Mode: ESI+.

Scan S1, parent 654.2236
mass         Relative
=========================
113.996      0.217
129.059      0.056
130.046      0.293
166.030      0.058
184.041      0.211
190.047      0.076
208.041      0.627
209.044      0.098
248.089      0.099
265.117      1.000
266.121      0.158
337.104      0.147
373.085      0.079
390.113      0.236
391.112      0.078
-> Tentative composition C26H40NO18+. Another ion of the same compound would help confirm this. Elutes at 2.2 min.

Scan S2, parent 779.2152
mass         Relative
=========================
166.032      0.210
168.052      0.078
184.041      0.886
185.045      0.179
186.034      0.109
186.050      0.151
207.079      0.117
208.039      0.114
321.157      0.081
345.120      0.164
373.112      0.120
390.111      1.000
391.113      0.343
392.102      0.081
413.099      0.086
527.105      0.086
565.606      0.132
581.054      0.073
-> Tentative composition C36H39N6O10S2+. A better scan would help confirm this. Elutes at 2.6 min.
Fragment ions: 186.050 = C6H8N3O4+

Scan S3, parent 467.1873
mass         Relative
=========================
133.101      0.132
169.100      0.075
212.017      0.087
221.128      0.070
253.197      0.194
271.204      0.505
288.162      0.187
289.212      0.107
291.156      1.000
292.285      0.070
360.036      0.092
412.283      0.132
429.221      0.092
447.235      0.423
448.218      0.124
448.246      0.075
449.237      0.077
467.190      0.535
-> Mass differences fit C6H8O6 to 291.156. Fragments with one fitting formula: 133.101 C10H13+. Elutes at 3.1 min.

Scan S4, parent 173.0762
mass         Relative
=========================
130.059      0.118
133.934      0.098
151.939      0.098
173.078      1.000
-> Likely inorganic or metal-containing ion. A better scan would help confirm this. Elutes at 5.3 min.

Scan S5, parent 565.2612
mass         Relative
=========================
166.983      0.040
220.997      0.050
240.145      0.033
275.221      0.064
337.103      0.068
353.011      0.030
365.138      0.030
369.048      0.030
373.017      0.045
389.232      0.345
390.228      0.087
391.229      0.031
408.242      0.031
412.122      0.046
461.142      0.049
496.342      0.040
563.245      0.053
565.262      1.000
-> Tentative composition C27H42NaO11+. A better scan would help confirm this. Elutes at 3.0 min.
Fragment ions: 565.262 = C27H42NaO11+ precursor; 365.138 = C13H26NaO10+; 353.011 = C12H10NaO11+; 275.221 = C15H31O4+; 166.983 = C3H3O8+

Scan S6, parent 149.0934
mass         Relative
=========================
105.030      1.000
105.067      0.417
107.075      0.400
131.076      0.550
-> Tentative composition C8H14NaO+. Elutes at 2.5 min.
Fragment ions: 105.030 = C5H6NaO+ loss of C3H8
Candidates for C8H14O [M+Na]+, with the chance of each: octenal, CCCCCC=CC=O (0.26); other (0.74)

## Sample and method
Organism or sample type: Homo sapiens
Instrument: maXis
Study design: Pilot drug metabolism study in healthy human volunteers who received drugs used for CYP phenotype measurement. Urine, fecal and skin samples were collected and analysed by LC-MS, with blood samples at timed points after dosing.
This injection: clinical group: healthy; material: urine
Project: DrugMetabolism
